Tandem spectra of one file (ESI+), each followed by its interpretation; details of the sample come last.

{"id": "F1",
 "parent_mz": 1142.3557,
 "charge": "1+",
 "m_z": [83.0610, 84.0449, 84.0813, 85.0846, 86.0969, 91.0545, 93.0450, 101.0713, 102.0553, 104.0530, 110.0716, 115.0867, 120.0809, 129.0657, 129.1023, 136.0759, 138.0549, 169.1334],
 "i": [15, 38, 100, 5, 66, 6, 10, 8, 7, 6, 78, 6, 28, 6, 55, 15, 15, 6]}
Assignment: Low-mass fragments fit 136.0759 C8H10NO+, 129.0657 C5H9N2O2+, 120.0809 C8H10N+, 115.0867 C5H11N2O+, 110.0716 C5H8N3+, 102.0553 C4H8NO2+, 101.0713 C4H9N2O+, 93.0450 C5H5N2+, 91.0545 C7H7+, 86.0969 C5H12N+, 84.0813 C5H10N+, 84.0449 C4H6NO+, 83.0610 C4H7N2+. Possible markers: 136.0759 (tyrosine immonium), 120.0809 (phenylalanine immonium), 110.0716 (histidine immonium). Eluted at 6.0 min.

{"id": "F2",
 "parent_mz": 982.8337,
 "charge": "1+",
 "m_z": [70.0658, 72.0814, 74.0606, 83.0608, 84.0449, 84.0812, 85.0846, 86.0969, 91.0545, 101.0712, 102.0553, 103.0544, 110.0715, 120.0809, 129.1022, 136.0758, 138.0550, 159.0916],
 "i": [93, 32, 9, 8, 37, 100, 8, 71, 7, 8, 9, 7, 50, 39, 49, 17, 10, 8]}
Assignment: Low-mass fragments fit 159.0916 C10H11N2+, 120.0809 C8H10N+, 110.0715 C5H8N3+, 103.0544 C8H7+, 102.0553 C4H8NO2+, 101.0712 C4H9N2O+, 91.0545 C7H7+, 86.0969 C5H12N+, 84.0812 C5H10N+, 84.0449 C4H6NO+, 83.0608 C4H7N2+, 74.0606 C3H8NO+, 72.0814 C4H10N+, 70.0658 C4H8N+. Possible markers: 120.0809 (phenylalanine immonium), 110.0715 (histidine immonium), 84.0812 (lysine or pipecolate immonium). Eluted at 6.0 min.

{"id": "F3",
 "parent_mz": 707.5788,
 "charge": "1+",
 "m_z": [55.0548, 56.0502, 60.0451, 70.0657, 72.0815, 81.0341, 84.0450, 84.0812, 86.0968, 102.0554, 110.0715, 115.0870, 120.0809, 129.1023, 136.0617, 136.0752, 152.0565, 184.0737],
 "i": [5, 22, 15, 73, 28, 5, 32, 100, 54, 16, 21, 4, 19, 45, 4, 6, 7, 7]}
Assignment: Low-mass fragments fit 120.0809 C8H10N+, 110.0715 C5H8N3+, 102.0554 C4H8NO2+, 86.0968 C5H12N+, 84.0812 C5H10N+, 84.0450 C4H6NO+, 72.0815 C4H10N+, 70.0657 C4H8N+, 60.0451 C2H6NO+, 56.0502 C3H6N+. Possible markers: 120.0809 (phenylalanine immonium), 110.0715 (histidine immonium), 84.0812 (lysine or pipecolate immonium). Eluted at 6.1 min.

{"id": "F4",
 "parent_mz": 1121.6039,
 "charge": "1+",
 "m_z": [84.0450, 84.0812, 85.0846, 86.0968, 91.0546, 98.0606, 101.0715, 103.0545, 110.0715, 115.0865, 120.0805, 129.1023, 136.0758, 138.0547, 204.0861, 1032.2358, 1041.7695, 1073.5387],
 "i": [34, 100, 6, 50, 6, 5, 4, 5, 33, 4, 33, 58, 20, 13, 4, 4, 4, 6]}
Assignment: Low-mass fragments fit 120.0805 C8H10N+, 110.0715 C5H8N3+, 91.0546 C7H7+, 86.0968 C5H12N+, 84.0812 C5H10N+, 84.0450 C4H6NO+. Possible markers: 120.0805 (phenylalanine immonium), 110.0715 (histidine immonium), 86.0968 (leucine or isoleucine immonium). Eluted at 6.2 min.

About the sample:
Organism: Mus musculus
Acquired on: Q Exactive
Preparation in this study: Heart slices extracted with methanol-water (1:1) or dichloromethane-methanol (3:1); C8 reverse-phase column, Q Exactive, positive electrospray, untargeted.
Method: C8 column, positive mode, Q Exactive
Material: heart slices
Latitude and longitude as deposited: 35.19 N, 97.44 W
Extract: methanol-water (1:1)
Project: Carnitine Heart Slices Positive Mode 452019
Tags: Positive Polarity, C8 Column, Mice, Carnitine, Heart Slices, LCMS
